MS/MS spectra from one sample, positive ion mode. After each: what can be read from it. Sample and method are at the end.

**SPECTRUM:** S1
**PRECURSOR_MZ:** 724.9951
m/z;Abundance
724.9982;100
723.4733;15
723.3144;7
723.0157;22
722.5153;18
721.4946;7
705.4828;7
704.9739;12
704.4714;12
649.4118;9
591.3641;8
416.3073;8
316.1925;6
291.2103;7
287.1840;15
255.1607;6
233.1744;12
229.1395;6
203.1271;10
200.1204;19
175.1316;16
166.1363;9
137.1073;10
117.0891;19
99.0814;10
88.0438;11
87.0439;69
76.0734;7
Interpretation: Fragments with one fitting formula: 137.1073 C8H13N2+, 87.0439 C4H7O2+. tR 8.6 min.

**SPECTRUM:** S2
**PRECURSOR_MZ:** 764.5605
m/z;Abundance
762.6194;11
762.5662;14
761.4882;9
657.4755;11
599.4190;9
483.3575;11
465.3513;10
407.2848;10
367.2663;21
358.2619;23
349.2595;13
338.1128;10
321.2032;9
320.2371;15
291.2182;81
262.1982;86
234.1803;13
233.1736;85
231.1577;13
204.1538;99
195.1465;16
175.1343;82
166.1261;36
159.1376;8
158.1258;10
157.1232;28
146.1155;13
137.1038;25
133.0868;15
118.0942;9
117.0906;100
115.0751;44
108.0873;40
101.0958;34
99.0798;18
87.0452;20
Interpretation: A weak lead: PC 36:4, C44H80NO8P, [M+H-H2O]+. This scan alone may not settle the call. tR 8.6 min.

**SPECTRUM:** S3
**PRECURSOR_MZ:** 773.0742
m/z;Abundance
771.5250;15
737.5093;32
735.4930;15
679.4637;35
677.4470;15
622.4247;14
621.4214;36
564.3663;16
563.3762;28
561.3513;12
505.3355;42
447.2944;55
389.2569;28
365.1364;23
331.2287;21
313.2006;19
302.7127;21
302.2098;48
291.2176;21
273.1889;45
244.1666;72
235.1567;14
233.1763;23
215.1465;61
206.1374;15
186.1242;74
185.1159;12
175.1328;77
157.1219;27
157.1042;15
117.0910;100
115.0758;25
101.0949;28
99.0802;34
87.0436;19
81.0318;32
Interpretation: Fragments with one fitting formula: 117.0910 C6H13O2+, 115.0758 C6H11O2+, 87.0436 C4H7O2+. tR 8.6 min.

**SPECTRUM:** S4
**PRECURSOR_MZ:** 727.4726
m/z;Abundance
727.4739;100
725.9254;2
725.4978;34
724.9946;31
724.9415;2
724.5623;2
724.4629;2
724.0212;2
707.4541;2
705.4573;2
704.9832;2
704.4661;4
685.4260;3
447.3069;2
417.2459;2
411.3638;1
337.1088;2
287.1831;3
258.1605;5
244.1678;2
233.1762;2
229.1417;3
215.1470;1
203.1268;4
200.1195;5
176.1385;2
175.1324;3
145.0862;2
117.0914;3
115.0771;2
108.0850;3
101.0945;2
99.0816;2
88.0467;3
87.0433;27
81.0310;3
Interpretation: Fragments with one fitting formula: 117.0914 C6H13O2+, 87.0433 C4H7O2+. tR 8.6 min.

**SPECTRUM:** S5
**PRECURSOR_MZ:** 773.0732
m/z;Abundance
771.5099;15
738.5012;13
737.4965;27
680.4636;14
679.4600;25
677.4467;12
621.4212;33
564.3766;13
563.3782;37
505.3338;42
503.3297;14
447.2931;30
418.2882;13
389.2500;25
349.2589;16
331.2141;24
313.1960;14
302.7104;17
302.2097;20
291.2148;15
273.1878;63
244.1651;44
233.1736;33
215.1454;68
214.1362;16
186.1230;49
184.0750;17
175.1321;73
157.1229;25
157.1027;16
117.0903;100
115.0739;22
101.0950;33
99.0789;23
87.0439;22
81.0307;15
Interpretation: Fragments with one fitting formula: 157.1229 C9H17O2+, 87.0439 C4H7O2+. tR 8.6 min.

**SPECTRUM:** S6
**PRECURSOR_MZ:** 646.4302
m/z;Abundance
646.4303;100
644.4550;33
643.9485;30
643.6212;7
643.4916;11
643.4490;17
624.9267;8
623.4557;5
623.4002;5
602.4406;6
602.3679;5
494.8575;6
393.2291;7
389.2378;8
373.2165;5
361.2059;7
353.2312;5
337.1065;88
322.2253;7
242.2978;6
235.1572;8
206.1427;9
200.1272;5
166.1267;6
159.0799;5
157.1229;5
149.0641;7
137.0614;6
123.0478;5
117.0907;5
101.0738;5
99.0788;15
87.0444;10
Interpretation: Fragments with one fitting formula: 157.1229 C9H17O2+, 87.0444 C4H7O2+. tR 8.6 min.

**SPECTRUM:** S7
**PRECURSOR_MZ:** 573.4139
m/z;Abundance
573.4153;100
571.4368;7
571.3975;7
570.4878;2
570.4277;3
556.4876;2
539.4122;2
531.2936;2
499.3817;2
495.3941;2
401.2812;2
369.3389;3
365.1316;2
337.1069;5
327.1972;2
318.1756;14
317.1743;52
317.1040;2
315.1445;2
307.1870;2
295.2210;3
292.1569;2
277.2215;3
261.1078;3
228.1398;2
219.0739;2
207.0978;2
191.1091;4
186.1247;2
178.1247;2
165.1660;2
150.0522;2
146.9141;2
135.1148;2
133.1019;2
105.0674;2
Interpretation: Tentative composition C35H57O6+. tR 8.6 min.

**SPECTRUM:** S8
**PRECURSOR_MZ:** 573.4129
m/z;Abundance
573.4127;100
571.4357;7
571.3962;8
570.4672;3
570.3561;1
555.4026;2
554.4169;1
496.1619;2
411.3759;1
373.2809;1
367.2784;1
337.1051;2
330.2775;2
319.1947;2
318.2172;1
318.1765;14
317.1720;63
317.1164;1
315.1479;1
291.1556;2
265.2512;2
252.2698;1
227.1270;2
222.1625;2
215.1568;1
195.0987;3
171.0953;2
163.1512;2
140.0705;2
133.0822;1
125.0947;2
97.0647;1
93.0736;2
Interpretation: Fragment formulas: 317.1720 C17H26NaO4+, 195.0987 C9H16NaO3+. Likely formula C33H58O6 ([M+Na]+, ion C33H58NaO6+). tR 8.7 min.

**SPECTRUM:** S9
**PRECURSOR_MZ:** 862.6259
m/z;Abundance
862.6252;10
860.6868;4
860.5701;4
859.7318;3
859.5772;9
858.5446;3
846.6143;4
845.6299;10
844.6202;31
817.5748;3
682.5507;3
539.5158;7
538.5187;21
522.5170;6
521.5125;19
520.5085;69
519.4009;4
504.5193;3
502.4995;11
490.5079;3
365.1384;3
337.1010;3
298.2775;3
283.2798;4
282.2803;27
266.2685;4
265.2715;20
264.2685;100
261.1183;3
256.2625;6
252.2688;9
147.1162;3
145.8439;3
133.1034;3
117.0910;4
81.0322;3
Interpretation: Mass differences fit C12H20O10 to 538.5187. Assigned ions: 520.5085 C34H66NO2+, 282.2803 C18H36NO+, 264.2685 C18H34N+. A weak lead: Hex2Cer 34:1;O2, C46H87NO13, [M+H]+. tR 8.7 min.

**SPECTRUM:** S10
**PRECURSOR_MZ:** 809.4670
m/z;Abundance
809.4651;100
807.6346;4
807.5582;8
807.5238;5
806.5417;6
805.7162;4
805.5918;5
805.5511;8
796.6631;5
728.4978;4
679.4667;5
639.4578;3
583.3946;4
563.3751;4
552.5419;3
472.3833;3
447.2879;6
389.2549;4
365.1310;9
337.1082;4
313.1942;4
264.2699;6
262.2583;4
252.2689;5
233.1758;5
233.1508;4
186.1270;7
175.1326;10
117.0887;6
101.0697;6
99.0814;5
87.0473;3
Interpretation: Tentative composition C43H69O14+. This scan alone may not settle the call. tR 8.7 min.

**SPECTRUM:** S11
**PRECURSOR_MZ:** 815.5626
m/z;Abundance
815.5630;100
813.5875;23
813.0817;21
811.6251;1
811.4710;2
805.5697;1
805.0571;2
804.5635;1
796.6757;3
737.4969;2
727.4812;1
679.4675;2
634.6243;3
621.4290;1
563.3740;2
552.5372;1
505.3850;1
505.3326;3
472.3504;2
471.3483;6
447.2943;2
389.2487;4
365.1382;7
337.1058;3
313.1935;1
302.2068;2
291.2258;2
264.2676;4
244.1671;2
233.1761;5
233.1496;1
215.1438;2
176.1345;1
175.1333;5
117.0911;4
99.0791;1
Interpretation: Tentative composition C42H82NNaO10P+. What was isolated is the M+1 isotope of that ion. tR 8.7 min.

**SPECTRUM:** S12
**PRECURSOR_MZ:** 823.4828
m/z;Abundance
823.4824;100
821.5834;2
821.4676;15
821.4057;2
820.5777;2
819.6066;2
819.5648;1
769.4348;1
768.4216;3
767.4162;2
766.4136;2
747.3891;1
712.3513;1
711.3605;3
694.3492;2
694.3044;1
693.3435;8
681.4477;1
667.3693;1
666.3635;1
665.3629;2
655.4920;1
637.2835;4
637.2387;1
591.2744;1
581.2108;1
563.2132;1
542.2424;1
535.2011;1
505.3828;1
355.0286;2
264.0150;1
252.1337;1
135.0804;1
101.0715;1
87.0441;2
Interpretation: Mass differences fit C4H8 to 767.4162. Composition C42H72NaO14+; not identified further. This scan alone may not settle the call. tR 8.7 min.

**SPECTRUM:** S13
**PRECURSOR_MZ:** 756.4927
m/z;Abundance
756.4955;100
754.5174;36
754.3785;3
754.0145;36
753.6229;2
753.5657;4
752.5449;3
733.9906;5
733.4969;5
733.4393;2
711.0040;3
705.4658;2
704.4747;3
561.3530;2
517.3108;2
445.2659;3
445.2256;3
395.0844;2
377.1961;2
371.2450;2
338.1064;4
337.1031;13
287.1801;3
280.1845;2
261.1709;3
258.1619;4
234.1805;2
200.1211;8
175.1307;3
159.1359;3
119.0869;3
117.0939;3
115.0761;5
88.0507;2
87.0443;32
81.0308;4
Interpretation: Fragments with one fitting formula: 115.0761 C6H11O2+, 87.0443 C4H7O2+. tR 8.7 min.

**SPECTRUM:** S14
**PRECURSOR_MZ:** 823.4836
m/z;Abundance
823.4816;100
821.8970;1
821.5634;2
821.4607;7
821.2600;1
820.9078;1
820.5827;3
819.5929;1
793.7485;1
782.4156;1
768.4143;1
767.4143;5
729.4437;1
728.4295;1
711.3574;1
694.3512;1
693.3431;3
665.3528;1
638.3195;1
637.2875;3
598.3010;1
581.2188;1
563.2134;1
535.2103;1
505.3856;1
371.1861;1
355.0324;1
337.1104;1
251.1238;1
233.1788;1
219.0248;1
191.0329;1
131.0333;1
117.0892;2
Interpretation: Composition C42H72NaO14+; not identified further. This scan alone may not settle the call. tR 8.7 min.

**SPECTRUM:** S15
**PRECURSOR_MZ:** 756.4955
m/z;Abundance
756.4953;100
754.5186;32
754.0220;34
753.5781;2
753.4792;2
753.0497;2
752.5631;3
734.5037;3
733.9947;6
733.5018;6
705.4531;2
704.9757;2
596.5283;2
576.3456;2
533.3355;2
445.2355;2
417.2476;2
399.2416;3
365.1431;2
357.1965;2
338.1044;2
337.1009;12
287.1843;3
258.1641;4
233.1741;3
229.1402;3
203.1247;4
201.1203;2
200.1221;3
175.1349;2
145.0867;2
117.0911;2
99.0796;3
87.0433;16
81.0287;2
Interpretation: Fragments with one fitting formula: 117.0911 C6H13O2+, 87.0433 C4H7O2+. tR 8.7 min.

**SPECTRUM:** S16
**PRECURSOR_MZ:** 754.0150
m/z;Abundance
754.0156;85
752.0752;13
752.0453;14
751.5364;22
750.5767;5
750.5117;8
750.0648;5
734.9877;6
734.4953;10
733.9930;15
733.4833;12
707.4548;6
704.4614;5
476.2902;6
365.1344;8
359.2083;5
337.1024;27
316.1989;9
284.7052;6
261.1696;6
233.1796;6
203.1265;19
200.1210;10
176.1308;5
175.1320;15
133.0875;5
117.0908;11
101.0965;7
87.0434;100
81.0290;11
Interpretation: Fragments with one fitting formula: 101.0965 C6H13O+, 87.0434 C4H7O2+. tR 8.7 min.

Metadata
Source: Homo sapiens
Acquired on: maXis
Run details: material: feces
Title: Danone fermentation study
Keywords: fecal, fermentation, fermented foods
Accession: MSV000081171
